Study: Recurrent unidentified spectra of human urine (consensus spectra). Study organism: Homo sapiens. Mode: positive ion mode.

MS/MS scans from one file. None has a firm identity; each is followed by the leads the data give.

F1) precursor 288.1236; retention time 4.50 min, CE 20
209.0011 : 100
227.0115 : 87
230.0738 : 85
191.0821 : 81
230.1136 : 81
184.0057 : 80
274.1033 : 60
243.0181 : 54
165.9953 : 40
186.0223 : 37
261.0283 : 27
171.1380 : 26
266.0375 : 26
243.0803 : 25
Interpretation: Composition C16H18NO4+; not identified further. This scan alone may not settle the call. Some main peaks are unassigned, so the spectrum may be mixed.

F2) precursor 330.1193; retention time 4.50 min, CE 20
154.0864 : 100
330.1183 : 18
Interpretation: Neutral losses: C6H8O6 to 154.0864. Fragments with one fitting formula: 154.0864 C8H12NO2+. Ranked ion formulas (unconfirmed): C14H20NO8+, score 0.46.

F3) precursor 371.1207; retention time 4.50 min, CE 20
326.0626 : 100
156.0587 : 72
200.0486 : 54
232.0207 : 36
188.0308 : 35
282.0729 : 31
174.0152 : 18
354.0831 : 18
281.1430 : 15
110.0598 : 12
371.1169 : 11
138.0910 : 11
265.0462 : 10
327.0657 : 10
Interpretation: Neutral losses: C2H7N to 326.0626. Main product ions: 326.0626 C13H16N3O3S2+, 232.0207 C7H10N3O2S2+, 200.0486 C7H10N3O2S+, 156.0587 C6H10N3S+. Ion formula probably C15H23N4O3S2+.

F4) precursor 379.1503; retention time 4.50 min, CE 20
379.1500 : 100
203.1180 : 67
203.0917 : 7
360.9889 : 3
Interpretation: Neutral losses: C6H8O6 to 203.1180. Assigned ions: 203.1180 C12H15N2O+, 203.0917 C9H15O5+. Ion formula probably C18H23N2O7+.

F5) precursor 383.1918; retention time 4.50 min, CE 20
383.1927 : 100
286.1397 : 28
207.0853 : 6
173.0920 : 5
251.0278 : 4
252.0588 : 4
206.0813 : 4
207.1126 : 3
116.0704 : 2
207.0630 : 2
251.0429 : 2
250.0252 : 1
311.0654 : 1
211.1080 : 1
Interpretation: C17H27N4O6+; most likely C17H26N4O6 as [M+H]+. No structure assigned. This scan alone may not settle the call.
Candidates for C17H26N4O6 [M+H]+, with the chance of each: O=C(O)C1CCCN1C(=O)CNC(=O)C1CC(O)CN1C(=O)C1CCCN1 (in silico) 0.16 | not listed 0.84

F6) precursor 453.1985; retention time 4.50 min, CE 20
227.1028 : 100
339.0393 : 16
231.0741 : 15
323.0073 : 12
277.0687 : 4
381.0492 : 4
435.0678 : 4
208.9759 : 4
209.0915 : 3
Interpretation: Ion formula probably C20H29N4O8+.

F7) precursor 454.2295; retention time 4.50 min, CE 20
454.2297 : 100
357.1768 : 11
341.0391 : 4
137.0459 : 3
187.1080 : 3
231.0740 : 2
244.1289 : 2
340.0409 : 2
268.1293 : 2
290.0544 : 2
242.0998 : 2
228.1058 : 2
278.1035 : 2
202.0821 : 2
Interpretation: Fragments with one fitting formula: 137.0459 C5H5N4O+.

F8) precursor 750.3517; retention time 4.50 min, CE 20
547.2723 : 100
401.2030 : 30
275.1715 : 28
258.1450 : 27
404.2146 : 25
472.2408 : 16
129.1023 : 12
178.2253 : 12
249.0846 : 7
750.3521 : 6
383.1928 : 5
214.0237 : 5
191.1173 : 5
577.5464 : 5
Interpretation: Neutral losses: C8H13NO5 to 547.2723. Fragments with one fitting formula: 129.1023 C6H13N2O+.

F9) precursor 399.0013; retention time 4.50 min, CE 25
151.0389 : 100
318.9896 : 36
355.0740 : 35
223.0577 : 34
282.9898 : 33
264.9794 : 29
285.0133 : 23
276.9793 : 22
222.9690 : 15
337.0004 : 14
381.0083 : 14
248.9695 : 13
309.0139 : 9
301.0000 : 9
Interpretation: Reads as calcium adduct ion (CaC11H16O11Cl+).

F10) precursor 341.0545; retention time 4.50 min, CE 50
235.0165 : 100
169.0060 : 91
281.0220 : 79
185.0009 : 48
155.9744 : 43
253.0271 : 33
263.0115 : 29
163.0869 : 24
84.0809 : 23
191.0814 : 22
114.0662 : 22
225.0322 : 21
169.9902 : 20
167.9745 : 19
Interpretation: Ion formula probably C11H16ClN4NaO3P+.

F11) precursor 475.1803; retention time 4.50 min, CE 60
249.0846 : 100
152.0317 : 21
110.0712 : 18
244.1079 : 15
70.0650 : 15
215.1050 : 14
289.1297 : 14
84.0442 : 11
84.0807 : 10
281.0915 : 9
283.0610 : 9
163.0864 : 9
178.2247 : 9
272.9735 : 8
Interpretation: Composition C20H28N4NaO8+; not identified further. This scan alone may not settle the call.

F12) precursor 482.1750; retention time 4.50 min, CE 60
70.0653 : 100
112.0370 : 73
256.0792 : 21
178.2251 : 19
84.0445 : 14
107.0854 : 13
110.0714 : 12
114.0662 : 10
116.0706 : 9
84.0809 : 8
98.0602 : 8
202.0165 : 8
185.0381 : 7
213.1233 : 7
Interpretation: Fragments with one fitting formula: 107.0854 C8H11+, 84.0445 C4H6NO+, 70.0653 C4H8N+. Commonly read as 70.0653 (proline immonium), though other structures fit.

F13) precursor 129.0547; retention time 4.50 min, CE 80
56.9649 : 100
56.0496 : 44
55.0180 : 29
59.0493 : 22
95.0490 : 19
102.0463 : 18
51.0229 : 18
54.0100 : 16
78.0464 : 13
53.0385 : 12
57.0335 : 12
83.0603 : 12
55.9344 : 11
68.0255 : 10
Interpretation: C6H9O3+; most likely C6H8O3 as [M+H]+. No structure assigned. Some main peaks are unassigned, so the spectrum may be mixed.

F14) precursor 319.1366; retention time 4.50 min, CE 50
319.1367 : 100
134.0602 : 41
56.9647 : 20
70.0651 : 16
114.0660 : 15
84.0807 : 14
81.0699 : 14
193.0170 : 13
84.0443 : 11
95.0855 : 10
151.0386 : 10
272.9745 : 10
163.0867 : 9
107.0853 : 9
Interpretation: Fragments with one fitting formula: 114.0660 C4H8N3O+, 84.0807 C5H10N+, 70.0651 C4H8N+. Commonly read as 84.0807 (lysine or pipecolate immonium), 70.0651 (proline immonium), though other structures fit.

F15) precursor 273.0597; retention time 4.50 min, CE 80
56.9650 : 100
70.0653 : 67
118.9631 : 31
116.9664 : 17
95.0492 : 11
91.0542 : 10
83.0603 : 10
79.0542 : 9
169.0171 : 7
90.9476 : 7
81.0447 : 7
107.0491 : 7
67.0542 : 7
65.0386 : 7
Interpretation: Composition C10H10N4NaO4+; not identified further. This scan alone may not settle the call. Some main peaks are unassigned, so the spectrum may be mixed.

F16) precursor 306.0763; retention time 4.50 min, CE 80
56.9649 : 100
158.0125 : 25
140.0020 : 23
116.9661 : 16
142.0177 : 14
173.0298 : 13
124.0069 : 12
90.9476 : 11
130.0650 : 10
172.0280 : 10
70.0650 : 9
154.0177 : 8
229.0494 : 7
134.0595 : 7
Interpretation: Fragments with one fitting formula: 70.0650 C4H8N+.

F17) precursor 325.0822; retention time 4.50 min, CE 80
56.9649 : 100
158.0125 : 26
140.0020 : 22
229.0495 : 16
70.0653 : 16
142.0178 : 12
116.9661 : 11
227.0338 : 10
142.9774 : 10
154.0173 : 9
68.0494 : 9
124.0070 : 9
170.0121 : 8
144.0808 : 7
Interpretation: Reads as calcium adduct ion (CaC11H17N4O5+).

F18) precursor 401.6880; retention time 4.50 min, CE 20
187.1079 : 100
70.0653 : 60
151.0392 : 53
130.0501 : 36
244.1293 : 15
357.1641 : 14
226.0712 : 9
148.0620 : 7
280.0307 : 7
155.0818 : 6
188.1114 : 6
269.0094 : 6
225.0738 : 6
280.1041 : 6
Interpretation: Fragments with one fitting formula: 148.0620 C6H6N5+, 130.0501 C5H8NO3+, 70.0653 C4H8N+. Commonly read as 70.0653 (proline immonium), though other structures fit.

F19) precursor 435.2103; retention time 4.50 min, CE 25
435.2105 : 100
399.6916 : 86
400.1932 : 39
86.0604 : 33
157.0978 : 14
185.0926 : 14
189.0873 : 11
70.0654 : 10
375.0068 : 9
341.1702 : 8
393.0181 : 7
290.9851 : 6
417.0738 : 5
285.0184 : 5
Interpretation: Fragments with one fitting formula: 157.0978 C7H13N2O2+, 86.0604 C4H8NO+, 70.0654 C4H8N+.

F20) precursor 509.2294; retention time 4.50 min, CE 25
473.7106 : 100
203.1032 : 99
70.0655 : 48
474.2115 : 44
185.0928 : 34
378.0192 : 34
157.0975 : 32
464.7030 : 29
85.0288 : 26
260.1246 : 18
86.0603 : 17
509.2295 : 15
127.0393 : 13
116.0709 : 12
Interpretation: Fragments with one fitting formula: 157.0975 C7H13N2O2+, 85.0288 C4H5O2+, 70.0655 C4H8N+. Commonly read as 70.0655 (proline immonium), though other structures fit.

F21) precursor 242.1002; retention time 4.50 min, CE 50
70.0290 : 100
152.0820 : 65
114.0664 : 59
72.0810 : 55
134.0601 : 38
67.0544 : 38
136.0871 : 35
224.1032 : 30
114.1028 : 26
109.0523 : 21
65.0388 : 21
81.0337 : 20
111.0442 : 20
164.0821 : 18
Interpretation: Fragments with one fitting formula: 152.0820 C7H10N3O+, 114.0664 C4H8N3O+, 70.0290 C3H4NO+.

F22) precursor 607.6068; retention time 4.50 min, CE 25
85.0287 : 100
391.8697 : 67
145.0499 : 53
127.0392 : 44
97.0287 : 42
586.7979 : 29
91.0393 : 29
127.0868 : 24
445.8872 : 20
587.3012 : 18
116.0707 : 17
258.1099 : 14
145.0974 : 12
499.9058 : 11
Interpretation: Fragments with one fitting formula: 145.0499 C6H9O4+, 127.0392 C6H7O3+, 85.0287 C4H5O2+.

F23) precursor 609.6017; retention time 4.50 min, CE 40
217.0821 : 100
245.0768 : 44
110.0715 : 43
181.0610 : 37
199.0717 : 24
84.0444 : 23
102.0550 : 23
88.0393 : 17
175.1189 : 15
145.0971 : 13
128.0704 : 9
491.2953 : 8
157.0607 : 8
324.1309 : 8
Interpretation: Fragments with one fitting formula: 110.0715 C5H8N3+, 102.0550 C4H8NO2+, 84.0444 C4H6NO+. Commonly read as 110.0715 (histidine immonium), 84.0444 (glutamate or glutamine fragment), though other structures fit.

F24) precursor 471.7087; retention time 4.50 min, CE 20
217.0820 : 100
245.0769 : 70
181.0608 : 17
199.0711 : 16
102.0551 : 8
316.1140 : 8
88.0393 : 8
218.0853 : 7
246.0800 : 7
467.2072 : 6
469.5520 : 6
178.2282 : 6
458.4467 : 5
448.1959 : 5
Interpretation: Fragments with one fitting formula: 102.0551 C4H8NO2+, 88.0393 C3H6NO2+.

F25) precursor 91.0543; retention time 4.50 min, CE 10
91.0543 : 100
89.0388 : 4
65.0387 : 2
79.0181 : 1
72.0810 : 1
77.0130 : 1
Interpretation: Composition C7H7+; not identified further.

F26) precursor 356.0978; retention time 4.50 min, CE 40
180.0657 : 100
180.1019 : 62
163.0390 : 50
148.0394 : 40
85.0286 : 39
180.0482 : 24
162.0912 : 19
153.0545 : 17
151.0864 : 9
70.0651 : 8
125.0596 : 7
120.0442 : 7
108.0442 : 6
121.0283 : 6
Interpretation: Neutral losses: C6H8O6 to 180.0657. Ranked ion formulas (unconfirmed): C15H18NO9+, score 0.89. Assuming C15H18NO9+: fragments: 180.1019 C10H14NO2+, 180.0657 C9H10NO3+.

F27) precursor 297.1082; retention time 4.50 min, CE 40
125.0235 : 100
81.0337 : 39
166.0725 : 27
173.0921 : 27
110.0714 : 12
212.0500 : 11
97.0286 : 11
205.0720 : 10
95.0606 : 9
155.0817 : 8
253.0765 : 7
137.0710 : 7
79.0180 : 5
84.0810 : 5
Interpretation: Fragment formulas: 173.0921 C7H13N2O3+, 155.0817 C7H11N2O2+, 125.0235 C6H5O3+, 97.0286 C5H5O2+, 95.0606 C5H7N2+, 81.0337 C5H5O+. Ion formula probably C13H17N2O6+.

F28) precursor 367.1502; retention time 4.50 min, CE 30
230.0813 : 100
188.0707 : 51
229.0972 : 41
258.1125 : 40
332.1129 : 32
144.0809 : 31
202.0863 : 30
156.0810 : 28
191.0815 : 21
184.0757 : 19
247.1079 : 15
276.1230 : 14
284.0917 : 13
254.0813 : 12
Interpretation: Neutral losses: H2O + NH3 to 332.1129. [M+H]+ of C17H22N2O7; probably 1-beta-D-Glucopyranosyl-L-tryptophan, NC(Cc1cn(C2OC(CO)C(O)C(O)C2O)c2ccccc12)C(=O)O or a near isomer.
Candidates for C17H22N2O7 [M+H]+, with the chance of each: Tryptophan 2-C-mannoside, NC(Cc1c(C2OC(CO)C(O)C(O)C2O)[nH]c2ccccc12)C(=O)O 0.30 | O=C(O)C1Cc2c([nH]c3ccccc23)C(C(O)C(O)C(O)C(O)CO)N1 0.12 | 1-beta-D-Glucopyranosyl-L-tryptophan, NC(Cc1cn(C2OC(CO)C(O)C(O)C2O)c2ccccc12)C(=O)O 0.10 | not listed 0.48

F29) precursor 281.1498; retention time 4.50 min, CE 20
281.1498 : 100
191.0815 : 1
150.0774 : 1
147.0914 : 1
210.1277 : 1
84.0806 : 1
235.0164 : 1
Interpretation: Ion formula probably C14H21N2O4+. This scan alone may not settle the call.
